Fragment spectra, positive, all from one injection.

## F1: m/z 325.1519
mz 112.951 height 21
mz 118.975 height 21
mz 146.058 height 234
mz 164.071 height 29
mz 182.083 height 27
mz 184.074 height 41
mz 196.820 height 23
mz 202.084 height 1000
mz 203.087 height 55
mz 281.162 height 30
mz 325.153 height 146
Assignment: Likely formula C17H22N2O3 ([M+Na]+, ion C17H22N2NaO3+). Retention 3.2 min.
Peaks: 146.058: C7H9NNaO+; 184.074: C10H11NNaO+; 202.084: C10H13NNaO2+; 325.153: precursor

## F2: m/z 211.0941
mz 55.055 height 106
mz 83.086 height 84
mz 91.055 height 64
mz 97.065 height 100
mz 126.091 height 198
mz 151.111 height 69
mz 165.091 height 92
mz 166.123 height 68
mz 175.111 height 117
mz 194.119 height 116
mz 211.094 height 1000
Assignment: Tentative composition C9H16NaO4+. A better scan would help confirm this. Retention 3.2 min.

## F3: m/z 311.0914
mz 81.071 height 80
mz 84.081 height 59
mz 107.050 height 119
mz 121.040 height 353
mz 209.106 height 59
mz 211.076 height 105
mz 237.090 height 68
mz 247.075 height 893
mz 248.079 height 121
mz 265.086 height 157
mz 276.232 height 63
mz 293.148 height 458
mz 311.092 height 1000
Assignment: Tentative composition C18H15O5+. Retention 3.2 min.
Peaks: 81.071: C6H9+; 107.050: C7H7O+; 211.076: C14H11O2+; 247.075: C17H11O2+ loss of CH2O2 + H2O; 265.086: C17H13O3+ loss of CH2O2; 311.092: precursor

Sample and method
Sample origin: Rattus norvegicus
MS platform: Q Exactive
Preparation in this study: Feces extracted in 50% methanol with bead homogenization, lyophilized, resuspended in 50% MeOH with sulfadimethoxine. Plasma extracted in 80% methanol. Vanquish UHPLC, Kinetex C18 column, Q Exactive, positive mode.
Strain: Sprague Dawley
Time: time point 4
Extract: methanol-water methanol-water (1:1)
Material: feces
Latitude and longitude as deposited: 42.06 N, 87.67 W
Treatment: prebiotic diet (GOS and polydextrose)
Method: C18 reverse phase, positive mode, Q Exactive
Sleep: ad libitum
Title: ONR Primary - Stool and Plasma
